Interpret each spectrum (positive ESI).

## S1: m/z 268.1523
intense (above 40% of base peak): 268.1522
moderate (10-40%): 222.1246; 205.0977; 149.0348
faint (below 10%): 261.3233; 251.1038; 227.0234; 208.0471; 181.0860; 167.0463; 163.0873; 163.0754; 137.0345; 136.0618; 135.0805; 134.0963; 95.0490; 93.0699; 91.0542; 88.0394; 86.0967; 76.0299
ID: Tentative composition C12H23NNaO4+. Another ion of the same compound would help confirm this. Retention 2.6 min.

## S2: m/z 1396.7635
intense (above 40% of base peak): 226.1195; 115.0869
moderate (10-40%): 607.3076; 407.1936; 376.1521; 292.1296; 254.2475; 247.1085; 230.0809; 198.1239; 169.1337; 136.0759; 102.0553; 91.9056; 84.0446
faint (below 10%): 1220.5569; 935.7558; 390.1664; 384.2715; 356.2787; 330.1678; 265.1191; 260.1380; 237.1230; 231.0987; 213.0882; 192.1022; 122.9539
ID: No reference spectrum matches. Formula: undetermined. Low-mass fragments fit 169.1337 C9H17N2O+, 136.0759 C8H10NO+, 115.0869 C5H11N2O+, 102.0553 C4H8NO2+, 84.0446 C4H6NO+. Often a marker: 136.0759 (tyrosine immonium), 84.0446 (glutamate or glutamine fragment); isomers are possible. Retention 4.7 min.

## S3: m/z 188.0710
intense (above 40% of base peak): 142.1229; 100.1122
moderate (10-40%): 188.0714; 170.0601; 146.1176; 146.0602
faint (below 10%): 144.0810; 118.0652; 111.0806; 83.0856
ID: Composition C11H10NO2+; not identified further. Much of the strong signal is not assigned to this ion. Retention 2.5 min.

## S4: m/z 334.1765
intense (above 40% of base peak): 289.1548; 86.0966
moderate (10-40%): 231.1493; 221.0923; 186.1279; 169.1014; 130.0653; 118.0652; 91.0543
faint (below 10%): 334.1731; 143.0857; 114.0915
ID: C17H24N3O4+; most likely C17H23N3O4 as [M+H]+. No structure assigned. Confidence 0.75. Retention 3.3 min.
Assigned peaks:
86.0966 C5H12N+
91.0543 C7H7+
114.0915 C6H12NO+
118.0652 C8H8N+
130.0653 C9H8N+
143.0857 C11H11+
169.1014 C13H13+
186.1279 C13H16N+
221.0923 C11H13N2O3+
231.1493 C14H19N2O+
289.1548 C16H21N2O3+ (CH3NO lost)
334.1731 precursor

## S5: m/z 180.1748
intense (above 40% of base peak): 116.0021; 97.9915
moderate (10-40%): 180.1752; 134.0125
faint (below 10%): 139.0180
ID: Composition C12H22N+; not identified further. Another ion of the same compound would help confirm this. Much of the strong signal is not assigned to this ion. Retention 3.7 min.

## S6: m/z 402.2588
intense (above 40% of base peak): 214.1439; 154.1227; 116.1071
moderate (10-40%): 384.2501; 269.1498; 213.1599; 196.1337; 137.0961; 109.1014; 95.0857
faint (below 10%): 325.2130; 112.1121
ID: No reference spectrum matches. Ranked ion formulas (unconfirmed): C19H36N3O6+ 0.66. The first would be C19H35N3O6 as [M+H]+. If C19H36N3O6+: main product ions: 384.2501 C19H34N3O5+, 325.2130 C17H29N2O4+, 269.1498 C13H21N2O4+, 214.1439 C11H20NO3+, 213.1599 C11H21N2O2+, 196.1337 C11H18NO2+, 154.1227 C9H16NO+, 137.0961 C9H13O+, 116.1071 C6H14NO+, 112.1121 C7H14N+, 109.1014 C8H13+, 95.0857 C7H11+. Retention 3.3 min.

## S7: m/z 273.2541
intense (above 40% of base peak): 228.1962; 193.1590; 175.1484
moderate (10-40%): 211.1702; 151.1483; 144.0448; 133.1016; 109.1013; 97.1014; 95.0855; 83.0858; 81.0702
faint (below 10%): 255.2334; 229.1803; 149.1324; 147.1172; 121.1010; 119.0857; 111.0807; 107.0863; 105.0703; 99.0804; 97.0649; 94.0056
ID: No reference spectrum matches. Ranked ion formulas (unconfirmed): C15H33N2O2+ 0.13. Neutral losses: C2H7N to 228.1962. Low-mass fragments fit 151.1483 C11H19+, 109.1013 C8H13+, 99.0804 C6H11O+, 97.1014 C7H13+, 95.0855 C7H11+, 83.0858 C6H11+, 81.0702 C6H9+. Retention 4.1 min.

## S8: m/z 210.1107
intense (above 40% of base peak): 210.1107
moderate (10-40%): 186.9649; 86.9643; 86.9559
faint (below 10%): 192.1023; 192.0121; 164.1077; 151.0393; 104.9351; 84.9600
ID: Composition C9H17NNaO3+; not identified further. Another ion of the same compound would help confirm this. Retention 2.6 min.

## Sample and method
Organism: Bacillus subtilis
MS platform: Q Exactive
Dataset: Bacillus-Fungus interaction IV
Accession: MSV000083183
